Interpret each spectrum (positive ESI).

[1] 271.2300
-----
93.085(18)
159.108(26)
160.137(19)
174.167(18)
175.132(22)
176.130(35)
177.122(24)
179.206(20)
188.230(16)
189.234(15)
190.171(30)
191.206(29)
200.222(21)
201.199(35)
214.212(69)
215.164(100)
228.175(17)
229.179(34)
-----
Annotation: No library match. No confident formula. Retention 3934 s.

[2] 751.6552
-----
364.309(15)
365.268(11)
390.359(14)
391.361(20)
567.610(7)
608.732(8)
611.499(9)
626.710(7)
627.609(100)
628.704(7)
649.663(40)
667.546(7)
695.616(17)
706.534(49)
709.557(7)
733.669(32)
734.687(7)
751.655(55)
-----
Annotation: Best ion formula, uncertain: C45H87N2O6+. Another ion of the same compound would help confirm this. Confidence 0.63. Retention 3940 s.
Peaks:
- m/z 751.655 C45H87N2O6+ (precursor)
- m/z 695.616 C43H83O6+ (loss of C2H4N2)
- m/z 649.663 C42H85N2O2+
- m/z 627.609 C43H79O2+
- m/z 611.499 C35H67N2O6+
- m/z 567.610 C38H79O2+
- m/z 390.359 C22H48NO4+
- m/z 365.268 C22H37O4+
- m/z 364.309 C22H40N2O2+•

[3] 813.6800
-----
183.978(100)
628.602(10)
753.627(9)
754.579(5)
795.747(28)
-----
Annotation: Best ion formula, uncertain: C47H94N2O6P+. A better scan would help confirm this. Retention 3944 s.

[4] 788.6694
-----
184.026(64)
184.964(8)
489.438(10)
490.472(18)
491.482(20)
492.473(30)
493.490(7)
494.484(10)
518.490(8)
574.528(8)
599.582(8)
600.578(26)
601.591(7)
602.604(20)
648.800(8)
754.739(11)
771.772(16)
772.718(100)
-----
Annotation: Best ion formula, uncertain: C47H91NNaO6+. Another ion of the same compound would help confirm this. Some main peaks are unassigned, so the spectrum may be mixed. Retention 3978 s.

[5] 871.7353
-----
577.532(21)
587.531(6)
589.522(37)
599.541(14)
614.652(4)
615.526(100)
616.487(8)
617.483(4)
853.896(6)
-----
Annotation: Best ion formula, uncertain: C53H100NaO7+. A better scan would help confirm this. Retention 3979 s.

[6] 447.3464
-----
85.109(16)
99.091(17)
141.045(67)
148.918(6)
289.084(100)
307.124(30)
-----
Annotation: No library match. No confident formula. Fragments with one fitting formula: 141.045 C9H5N2+, 99.091 C5H11N2+. Retention 3985 s.

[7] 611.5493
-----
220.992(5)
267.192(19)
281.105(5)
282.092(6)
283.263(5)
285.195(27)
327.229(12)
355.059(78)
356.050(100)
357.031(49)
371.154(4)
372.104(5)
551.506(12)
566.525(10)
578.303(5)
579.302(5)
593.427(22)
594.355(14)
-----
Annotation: Reads as siloxane background ion. A better scan would help confirm this. Confidence 0.93. Retention 4040 s.

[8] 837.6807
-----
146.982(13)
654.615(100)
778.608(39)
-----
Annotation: Likely the lipid SM 42:1;O2 (C47H95N2O6P, [M+Na]+). Confidence 0.83. Retention 4053 s.
Peaks:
- m/z 778.608 C44H86NNaO6P+ (loss of C3H9N)
- m/z 146.982 C2H5NaO4P+

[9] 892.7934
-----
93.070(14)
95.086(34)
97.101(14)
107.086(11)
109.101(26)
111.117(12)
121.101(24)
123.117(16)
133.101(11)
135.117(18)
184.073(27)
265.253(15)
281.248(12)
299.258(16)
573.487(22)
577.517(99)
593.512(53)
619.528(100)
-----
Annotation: Ion C55H106NO7+, likely [M+NH4]+ of C55H102O7; structure open. Likely class: Glycerolipids. Confidence 0.86. Retention 4057 s.
Peaks:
- m/z 619.528 C39H71O5+
- m/z 593.512 C37H69O5+
- m/z 577.517 C37H69O4+
- m/z 299.258 C18H35O3+
- m/z 281.248 C18H33O2+
- m/z 265.253 C18H33O+
- m/z 184.073 C9H12O4+•
- m/z 135.117 C10H15+
- m/z 133.101 C10H13+
- m/z 123.117 C9H15+
- m/z 121.101 C9H13+
- m/z 111.117 C8H15+
- m/z 109.101 C8H13+
- m/z 107.086 C8H11+
- m/z 97.101 C7H13+
- m/z 95.086 C7H11+
- m/z 93.070 C7H9+
Structure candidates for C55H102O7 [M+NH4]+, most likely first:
- 16% CCCCCC=CCC=CCCCCCCCC(=O)OCC(O)COC(=O)CCCC(CCCCCCCCCCCCC)OC(=O)CCCCCCCCCCCCCCC
- 4% CCCCCC=CCC=CCCCCCCCC(=O)OC(CO)COC(=O)CCCCCC(CCCCCCCCCCC)OC(=O)CCCCCCCCCCCCCCC
- 4% CCCCCC=CCC=CCCCCCCCC(=O)OCC(CO)OC(=O)CCCCCC(CCCCCCCCCCC)OC(=O)CCCCCCCCCCCCCCC
- 4% CCCCCC=CCC=CCCCCCCCC(=O)OCC(CO)OC(=O)CCCCCCCC(CCCCCCCCC)OC(=O)CCCCCCCCCCCCCCC
- 72% other

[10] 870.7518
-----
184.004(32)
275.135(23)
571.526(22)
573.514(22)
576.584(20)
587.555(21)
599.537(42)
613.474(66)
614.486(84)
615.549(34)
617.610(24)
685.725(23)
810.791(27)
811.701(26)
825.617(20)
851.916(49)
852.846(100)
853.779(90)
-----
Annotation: Best ion formula, uncertain: C55H100NO6+. Retention 4059 s.

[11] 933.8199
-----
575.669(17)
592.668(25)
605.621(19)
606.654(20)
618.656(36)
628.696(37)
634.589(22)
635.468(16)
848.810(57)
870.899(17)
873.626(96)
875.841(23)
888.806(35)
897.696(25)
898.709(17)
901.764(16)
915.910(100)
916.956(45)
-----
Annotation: Best ion formula, uncertain: C57H109N2O7+. Another ion of the same compound would help confirm this. Retention 4060 s.

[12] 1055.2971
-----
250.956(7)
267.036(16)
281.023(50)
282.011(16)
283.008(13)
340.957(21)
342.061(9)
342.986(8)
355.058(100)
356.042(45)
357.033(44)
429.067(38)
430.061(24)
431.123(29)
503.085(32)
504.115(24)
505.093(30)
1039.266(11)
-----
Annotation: Reads as siloxane background ion. A better scan would help confirm this. Confidence 0.93. Retention 4062 s.

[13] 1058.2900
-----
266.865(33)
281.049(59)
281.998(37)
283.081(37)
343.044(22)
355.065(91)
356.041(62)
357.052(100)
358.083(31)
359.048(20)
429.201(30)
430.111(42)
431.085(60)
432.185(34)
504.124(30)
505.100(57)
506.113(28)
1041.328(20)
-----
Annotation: Reads as siloxane background ion. A better scan would help confirm this. Confidence 0.93. Retention 4068 s.

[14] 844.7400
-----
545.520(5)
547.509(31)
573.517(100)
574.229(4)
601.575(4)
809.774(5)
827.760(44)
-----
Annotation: Best ion formula, uncertain: C53H98NO6+. Retention 4102 s.

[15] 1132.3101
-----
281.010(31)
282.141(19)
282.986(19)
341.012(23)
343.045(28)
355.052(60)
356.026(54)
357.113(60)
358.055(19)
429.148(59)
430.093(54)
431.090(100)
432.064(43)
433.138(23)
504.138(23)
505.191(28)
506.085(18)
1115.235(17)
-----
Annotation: Reads as siloxane background ion. A better scan would help confirm this. Confidence 0.93. Retention 4109 s.

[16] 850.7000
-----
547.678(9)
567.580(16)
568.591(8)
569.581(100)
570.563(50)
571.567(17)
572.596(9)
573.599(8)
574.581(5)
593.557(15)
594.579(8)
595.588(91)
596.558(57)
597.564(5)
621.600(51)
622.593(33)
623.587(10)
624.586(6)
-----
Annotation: Best ion formula, uncertain: C53H94NaO6+. What was isolated is the M+1 isotope of that ion. Retention 4115 s.

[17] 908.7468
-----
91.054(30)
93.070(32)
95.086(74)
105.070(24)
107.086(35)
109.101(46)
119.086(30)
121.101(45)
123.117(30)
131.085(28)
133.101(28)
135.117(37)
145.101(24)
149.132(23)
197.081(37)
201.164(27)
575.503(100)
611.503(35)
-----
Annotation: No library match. No confident formula. Fragments with one fitting formula: 149.132 C11H17+, 145.101 C11H13+, 135.117 C10H15+, 133.101 C10H13+, 131.085 C10H11+, 123.117 C9H15+, 121.101 C9H13+, 119.086 C9H11+, 109.101 C8H13+, 107.086 C8H11+, 105.070 C8H9+, 95.086 C7H11+, 93.070 C7H9+, 91.054 C7H7+. Possible markers: 91.054 (benzyl or tropylium). Retention 4131 s.

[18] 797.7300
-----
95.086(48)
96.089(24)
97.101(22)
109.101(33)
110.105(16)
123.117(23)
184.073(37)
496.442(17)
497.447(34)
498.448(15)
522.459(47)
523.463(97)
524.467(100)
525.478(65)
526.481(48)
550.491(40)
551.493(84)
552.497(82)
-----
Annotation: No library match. No confident formula. Fragments with one fitting formula: 123.117 C9H15+, 109.101 C8H13+, 97.101 C7H13+, 95.086 C7H11+. Retention 4147 s.

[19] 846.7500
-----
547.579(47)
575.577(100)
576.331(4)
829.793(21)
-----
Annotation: Best ion formula, uncertain: C53H100NO6+. Retention 4149 s.
Peaks:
- m/z 575.577 C39H75O2+
- m/z 547.579 C38H75O+

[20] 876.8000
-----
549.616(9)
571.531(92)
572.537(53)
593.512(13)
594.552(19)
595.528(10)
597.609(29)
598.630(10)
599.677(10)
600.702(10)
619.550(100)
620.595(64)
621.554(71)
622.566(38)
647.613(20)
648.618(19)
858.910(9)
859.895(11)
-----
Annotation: Best ion formula, uncertain: C55H106NO6+. Confidence 0.76. Retention 4150 s.
Peaks:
- m/z 620.595 C40H78NO3+
- m/z 619.550 C39H73NO4+•
- m/z 598.630 C42H80N+
- m/z 595.528 C37H71O5+
- m/z 593.512 C37H69O5+
- m/z 571.531 C35H71O5+

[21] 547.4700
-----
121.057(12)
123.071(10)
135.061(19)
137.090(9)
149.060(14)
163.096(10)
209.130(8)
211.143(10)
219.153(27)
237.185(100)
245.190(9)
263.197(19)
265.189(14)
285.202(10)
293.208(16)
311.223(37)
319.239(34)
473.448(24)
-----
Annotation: The ion is C35H63O4+. A better scan would help confirm this. Retention 4156 s.

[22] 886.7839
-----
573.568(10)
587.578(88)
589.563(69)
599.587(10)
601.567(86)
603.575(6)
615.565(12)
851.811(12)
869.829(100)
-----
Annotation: Best ion formula, uncertain: C56H104NO6+. A better scan would help confirm this. Retention 4189 s.

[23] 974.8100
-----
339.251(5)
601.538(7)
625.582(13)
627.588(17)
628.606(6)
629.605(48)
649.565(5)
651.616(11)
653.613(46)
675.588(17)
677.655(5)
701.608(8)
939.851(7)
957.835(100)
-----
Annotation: Best ion formula, uncertain: C63H108NO6+. A better scan would help confirm this. Confidence 0.74. Retention 4192 s.
Peaks:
- m/z 701.608 C45H81O5+
- m/z 653.613 C44H79NO2+•
- m/z 629.605 C39H81O5+
- m/z 628.606 C42H78NO2+
- m/z 627.588 C46H75+
- m/z 625.582 C42H75NO2+•
- m/z 601.538 C36H73O6+

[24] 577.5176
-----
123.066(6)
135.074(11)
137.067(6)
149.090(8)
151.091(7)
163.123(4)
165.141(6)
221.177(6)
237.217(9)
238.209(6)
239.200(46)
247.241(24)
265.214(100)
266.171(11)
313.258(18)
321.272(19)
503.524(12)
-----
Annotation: The ion is C37H69O4+. A better scan would help confirm this. Retention 4200 s.

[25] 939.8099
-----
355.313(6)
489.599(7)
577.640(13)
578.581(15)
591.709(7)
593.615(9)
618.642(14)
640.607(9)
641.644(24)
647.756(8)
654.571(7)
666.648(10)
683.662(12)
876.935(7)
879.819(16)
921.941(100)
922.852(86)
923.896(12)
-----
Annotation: Best ion formula, uncertain: C59H107N2O6+. Another ion of the same compound would help confirm this. Retention 4200 s.

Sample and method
Species: Mus musculus
Mass spectrometer: LTQ Orbitrap Velos
Study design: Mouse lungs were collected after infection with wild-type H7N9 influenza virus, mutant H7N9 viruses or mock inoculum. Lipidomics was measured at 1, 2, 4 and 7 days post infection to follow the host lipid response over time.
Treatment: mock infection (PBS)
Method: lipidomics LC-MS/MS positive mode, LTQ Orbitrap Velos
Material: lung
Time: 1 days
Study: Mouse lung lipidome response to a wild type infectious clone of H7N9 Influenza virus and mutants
Keywords: omics, lipidomics, H7N9
Accession: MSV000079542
